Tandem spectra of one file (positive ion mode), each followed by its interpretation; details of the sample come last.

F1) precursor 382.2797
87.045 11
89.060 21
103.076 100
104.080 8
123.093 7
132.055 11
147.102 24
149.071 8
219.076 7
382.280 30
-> Best ion formula, uncertain: C18H40NO7+. A better scan would help confirm this. tR 219 s.
Peaks: 382.280 precursor; 147.102 C7H15O3+; 103.076 C5H11O2+; 89.060 C4H9O2+; 87.045 C4H7O2+

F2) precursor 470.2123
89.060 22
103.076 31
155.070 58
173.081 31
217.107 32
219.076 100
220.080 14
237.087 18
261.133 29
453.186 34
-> Mass differences fit NH3 to 453.186. Candidate ion formulas, none certain: C21H32N3O9+ (89% of fragment height). If C21H32N3O9+: fragment formulas: 453.186 C21H29N2O9+, 261.133 C12H21O6+, 237.087 C11H13N2O4+, 219.076 C11H11N2O3+, 217.107 C10H17O5+, 103.076 C5H11O2+, 89.060 C4H9O2+. tR 221 s.

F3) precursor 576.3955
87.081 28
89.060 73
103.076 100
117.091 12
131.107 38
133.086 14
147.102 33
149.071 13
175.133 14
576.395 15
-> Likely formula C26H54O12 ([M+NH4]+, ion C26H58NO12+). Likely class: Organooxygen compounds. tR 221 s.
Peaks: 576.395 precursor; 175.133 C9H19O3+; 147.102 C7H15O3+; 131.107 C7H15O2+; 117.091 C6H13O2+; 103.076 C5H11O2+; 89.060 C4H9O2+; 87.081 C5H11O+
Structure candidates for C26H54O12 [M+NH4]+, most likely first: COCCOCCOCCOCCOCCOCCOCCOCCOCCOCCOCCOC(C)C (28%); CCCOCCOCCOCCOCCOCCOCCOCCOCCOCCOCCOCCOC (10%); CCOCCOCCOCCOCCOCCOCCOCCOCCOCCOCCOCCOCC (3%); other (59%)

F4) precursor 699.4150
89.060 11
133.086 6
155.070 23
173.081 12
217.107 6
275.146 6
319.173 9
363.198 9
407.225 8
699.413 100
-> Fragments with one fitting formula: 89.060 C4H9O2+. Commonly read as 89.060 (polyethylene glycol unit), though other structures fit. tR 222 s.

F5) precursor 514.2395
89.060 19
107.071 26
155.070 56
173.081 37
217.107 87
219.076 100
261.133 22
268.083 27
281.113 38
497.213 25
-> Best ion formula, uncertain: C23H36N3O10+. tR 222 s.
Peaks: 497.213 C23H33N2O10+ (loss of NH3); 281.113 C13H17N2O5+; 268.083 C12H14NO6+; 261.133 C12H21O6+; 219.076 C11H11N2O3+; 217.107 C10H17O5+; 107.071 C4H11O3+; 89.060 C4H9O2+

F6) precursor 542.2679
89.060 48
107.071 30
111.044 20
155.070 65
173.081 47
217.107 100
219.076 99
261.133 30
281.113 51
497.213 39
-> Mass differences fit C2H7N to 497.213. Fragments with one fitting formula: 111.044 C6H7O2+, 107.071 C4H11O3+, 89.060 C4H9O2+. Commonly read as 89.060 (polyethylene glycol unit), though other structures fit. tR 222 s.

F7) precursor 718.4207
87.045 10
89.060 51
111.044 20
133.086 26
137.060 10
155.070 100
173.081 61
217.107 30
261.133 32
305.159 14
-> Likely formula C32H60O16 ([M+NH4]+, ion C32H64NO16+). tR 224 s.
Peaks: 305.159 C14H25O7+; 261.133 C12H21O6+; 217.107 C10H17O5+; 137.060 C8H9O2+; 111.044 C6H7O2+; 89.060 C4H9O2+; 87.045 C4H7O2+

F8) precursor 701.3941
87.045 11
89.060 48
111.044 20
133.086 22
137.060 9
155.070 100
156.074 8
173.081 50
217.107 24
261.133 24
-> Best ion formula, uncertain: C32H61O16+. tR 225 s.
Peaks: 261.133 C12H21O6+; 217.107 C10H17O5+; 137.060 C8H9O2+; 111.044 C6H7O2+; 89.060 C4H9O2+; 87.045 C4H7O2+

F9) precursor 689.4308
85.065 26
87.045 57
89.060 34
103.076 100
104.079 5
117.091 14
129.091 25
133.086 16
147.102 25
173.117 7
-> Best ion formula, uncertain: C32H65O15+. tR 225 s.
Peaks: 173.117 C9H17O3+; 147.102 C7H15O3+; 129.091 C7H13O2+; 117.091 C6H13O2+; 103.076 C5H11O2+; 89.060 C4H9O2+; 87.045 C4H7O2+; 85.065 C5H9O+

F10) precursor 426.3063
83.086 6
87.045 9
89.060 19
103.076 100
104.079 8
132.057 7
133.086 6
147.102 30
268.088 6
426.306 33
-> Likely formula C20H40O8 ([M+NH4]+, ion C20H44NO8+). tR 225 s.
Peaks: 426.306 precursor; 147.102 C7H15O3+; 103.076 C5H11O2+; 89.060 C4H9O2+; 87.045 C4H7O2+; 83.086 C6H11+

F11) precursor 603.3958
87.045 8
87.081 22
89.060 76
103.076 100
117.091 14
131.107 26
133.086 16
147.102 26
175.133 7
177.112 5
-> Best ion formula, uncertain: C28H59O13+. Likely class: Organooxygen compounds. tR 226 s.
Peaks: 177.112 C8H17O4+; 175.133 C9H19O3+; 147.102 C7H15O3+; 131.107 C7H15O2+; 117.091 C6H13O2+; 103.076 C5H11O2+; 89.060 C4H9O2+; 87.081 C5H11O+; 87.045 C4H7O2+

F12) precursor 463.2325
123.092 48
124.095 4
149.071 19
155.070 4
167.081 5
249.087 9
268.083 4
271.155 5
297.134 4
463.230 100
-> Fragments with one fitting formula: 123.092 C7H11N2+. tR 227 s.

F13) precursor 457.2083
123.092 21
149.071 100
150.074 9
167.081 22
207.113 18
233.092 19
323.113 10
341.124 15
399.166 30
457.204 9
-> Fragments with one fitting formula: 123.092 C7H11N2+. Candidate ion formulas, none certain: C23H29N4O6+ (96% of fragment height). tR 227 s.

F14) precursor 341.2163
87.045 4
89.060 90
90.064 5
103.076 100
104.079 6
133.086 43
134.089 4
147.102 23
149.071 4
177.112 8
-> [M+H]+ of C15H32O8; a weak lead is COCCOCCOCCOCCOCCOCCOCCO or something close to it. Likely class: Organooxygen compounds. tR 228 s.
Peaks: 177.112 C8H17O4+; 147.102 C7H15O3+; 103.076 C5H11O2+; 89.060 C4H9O2+
Structure candidates for C15H32O8 [M+H]+, most likely first: COCCOCCOCCOCCOCCOCCOCCO (50%); other (50%)

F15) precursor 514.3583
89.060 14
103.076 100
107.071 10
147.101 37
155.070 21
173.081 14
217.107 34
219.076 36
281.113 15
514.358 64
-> Best ion formula, uncertain: C24H52NO10+. This ion alone may not settle the call. tR 228 s.
Peaks: 514.358 precursor; 217.107 C10H17O5+; 147.101 C7H15O3+; 107.071 C4H11O3+; 103.076 C5H11O2+; 89.060 C4H9O2+

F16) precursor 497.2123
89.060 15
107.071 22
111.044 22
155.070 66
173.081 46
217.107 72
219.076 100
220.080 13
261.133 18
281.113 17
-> Probably not a sample metabolite as such: magnesium adduct ion, MgC17H37N4O9S+. tR 228 s.

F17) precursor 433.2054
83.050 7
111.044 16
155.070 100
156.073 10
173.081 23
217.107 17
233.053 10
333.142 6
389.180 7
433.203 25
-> [M+H]+ of C20H32O10; best candidate, uncertain: 1,4,7,14,17,20-hexaoxacyclohexacosane-8,13,21,26-tetrone, O=C1CCCCC(=O)OCCOCCOC(=O)CCCCC(=O)OCCOCCO1. Likely class: Carboxylic acids and derivatives. tR 228 s.
Peaks: 433.203 precursor; 389.180 C18H29O9+ (loss of C2H4O); 217.107 C10H17O5+; 111.044 C6H7O2+; 83.050 C5H7O+
Structure candidates for C20H32O10 [M+H]+, most likely first: 1,4,7,14,17,20-hexaoxacyclohexacosane-8,13,21,26-tetrone, O=C1CCCCC(=O)OCCOCCOC(=O)CCCCC(=O)OCCOCCO1 (66%); other (34%)

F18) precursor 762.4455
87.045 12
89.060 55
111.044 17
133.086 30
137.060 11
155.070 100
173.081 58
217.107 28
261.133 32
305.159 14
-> Fragments with one fitting formula: 111.044 C6H7O2+, 89.060 C4H9O2+, 87.045 C4H7O2+. Commonly read as 89.060 (polyethylene glycol unit), though other structures fit. tR 229 s.

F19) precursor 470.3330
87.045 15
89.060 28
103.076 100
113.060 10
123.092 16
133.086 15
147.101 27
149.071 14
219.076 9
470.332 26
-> Fragments with one fitting formula: 123.092 C7H11N2+, 113.060 C6H9O2+, 103.076 C5H11O2+, 89.060 C4H9O2+, 87.045 C4H7O2+. Commonly read as 89.060 (polyethylene glycol unit), though other structures fit. Candidate ion formulas, none certain: C23H44N5O5+ (82% of fragment height). tR 230 s.

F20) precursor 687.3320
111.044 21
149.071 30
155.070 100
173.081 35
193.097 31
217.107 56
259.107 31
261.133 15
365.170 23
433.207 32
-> Best ion formula, uncertain: C32H51N2O14+. tR 231 s.
Peaks: 433.207 C20H33O10+; 365.170 C18H25N2O6+; 261.133 C12H21O6+; 259.107 C14H15N2O3+; 217.107 C10H17O5+; 193.097 C10H13N2O2+; 149.071 C8H9N2O+; 111.044 C6H7O2+

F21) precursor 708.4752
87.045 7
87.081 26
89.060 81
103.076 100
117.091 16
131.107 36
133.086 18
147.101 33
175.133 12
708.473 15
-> Likely formula C32H66O15 ([M+NH4]+, ion C32H70NO15+). Likely class: Organooxygen compounds. tR 232 s.
Peaks: 708.473 precursor; 175.133 C9H19O3+; 147.101 C7H15O3+; 131.107 C7H15O2+; 117.091 C6H13O2+; 103.076 C5H11O2+; 89.060 C4H9O2+; 87.081 C5H11O+; 87.045 C4H7O2+

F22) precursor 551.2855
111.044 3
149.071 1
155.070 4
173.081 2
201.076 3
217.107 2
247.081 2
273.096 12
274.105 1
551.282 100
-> Best ion formula, uncertain: C24H48KO11+. This ion alone may not settle the call. tR 232 s.
Peaks: 551.282 precursor; 274.105 C12H18O7+•; 273.096 C12H17O7+; 247.081 C10H15O7+; 217.107 C10H17O5+; 201.076 C9H13O5+; 111.044 C6H7O2+

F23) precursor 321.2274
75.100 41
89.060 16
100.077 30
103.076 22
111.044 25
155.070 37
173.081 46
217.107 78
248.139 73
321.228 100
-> Best ion formula, uncertain: C17H29N4O2+. tR 234 s.

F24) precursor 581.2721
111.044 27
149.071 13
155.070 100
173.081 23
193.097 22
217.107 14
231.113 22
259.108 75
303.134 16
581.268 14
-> Fragments with one fitting formula: 111.044 C6H7O2+. tR 234 s.

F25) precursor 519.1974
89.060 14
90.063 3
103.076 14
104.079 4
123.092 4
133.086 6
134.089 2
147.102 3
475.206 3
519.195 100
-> Fragments with one fitting formula: 123.092 C7H11N2+, 103.076 C5H11O2+, 89.060 C4H9O2+. Commonly read as 89.060 (polyethylene glycol unit), though other structures fit. Candidate ion formulas, none certain: C25H31N2O10+ (64% of fragment height). tR 235 s.

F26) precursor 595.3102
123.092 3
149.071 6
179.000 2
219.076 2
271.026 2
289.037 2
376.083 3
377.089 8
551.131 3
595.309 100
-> Best ion formula, uncertain: C26H52KO12+. This ion alone may not settle the call. tR 235 s.

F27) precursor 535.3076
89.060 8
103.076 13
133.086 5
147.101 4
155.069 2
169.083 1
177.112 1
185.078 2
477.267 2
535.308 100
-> Best ion formula, uncertain: C24H48NaO11+. tR 236 s.
Peaks: 535.308 precursor; 477.267 C21H42NaO10+ (loss of C3H6O); 185.078 C7H14NaO4+; 177.112 C8H17O4+; 169.083 C7H14NaO3+; 147.101 C7H15O3+; 103.076 C5H11O2+; 89.060 C4H9O2+

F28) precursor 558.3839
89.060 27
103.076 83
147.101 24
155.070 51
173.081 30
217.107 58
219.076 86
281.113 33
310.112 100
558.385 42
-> Likely formula C26H52O11 ([M+NH4]+, ion C26H56NO11+). tR 236 s.
Peaks: 558.385 precursor; 217.107 C10H17O5+; 147.101 C7H15O3+; 103.076 C5H11O2+; 89.060 C4H9O2+

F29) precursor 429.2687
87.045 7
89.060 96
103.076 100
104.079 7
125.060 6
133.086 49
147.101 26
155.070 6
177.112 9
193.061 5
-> Likely nonaethylene glycol monomethyl ether, COCCOCCOCCOCCOCCOCCOCCOCCOCCO (C19H40O10, [M+H]+). Likely class: Organooxygen compounds. tR 237 s.
Peaks: 177.112 C8H17O4+; 147.101 C7H15O3+ (piece *CCOCCOCCOC); 125.060 C7H9O2+; 103.076 C5H11O2+ (piece *CCOCCOC); 89.060 C4H9O2+; 87.045 C4H7O2+
Structure candidates for C19H40O10 [M+H]+, most likely first: nonaethylene glycol monomethyl ether, COCCOCCOCCOCCOCCOCCOCCOCCOCCO (76%); other (24%)

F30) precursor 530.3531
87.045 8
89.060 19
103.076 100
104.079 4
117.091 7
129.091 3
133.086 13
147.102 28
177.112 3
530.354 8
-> [M+NH4]+ of C24H48O11; best candidate, uncertain: C=CCOCCOCCOCCOCCOCCOCCOCCOCCOCCOCCOC. Likely class: Organooxygen compounds. tR 237 s.
Peaks: 530.354 precursor; 147.102 C7H15O3+; 117.091 C6H13O2+; 103.076 C5H11O2+; 89.060 C4H9O2+; 87.045 C4H7O2+
Structure candidates for C24H48O11 [M+NH4]+, most likely first: C=CCOCCOCCOCCOCCOCCOCCOCCOCCOCCOCCOC (55%); C=COCCCOCCOCCOCCOCCOCCOCCOCCOCCOCCOC (3%); other (42%)

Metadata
Organism or sample type: Homo sapiens
MS platform: Q Exactive
Preparation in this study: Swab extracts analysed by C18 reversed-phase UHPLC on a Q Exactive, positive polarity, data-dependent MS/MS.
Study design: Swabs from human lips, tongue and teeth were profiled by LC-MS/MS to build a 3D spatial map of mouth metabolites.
Material: mouth swab
Method: C18 RP-UHPLC, Q Exactive, positive mode
Study: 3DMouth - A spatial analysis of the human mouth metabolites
Tags: Human, Swab, Mouth, Teeth
MassIVE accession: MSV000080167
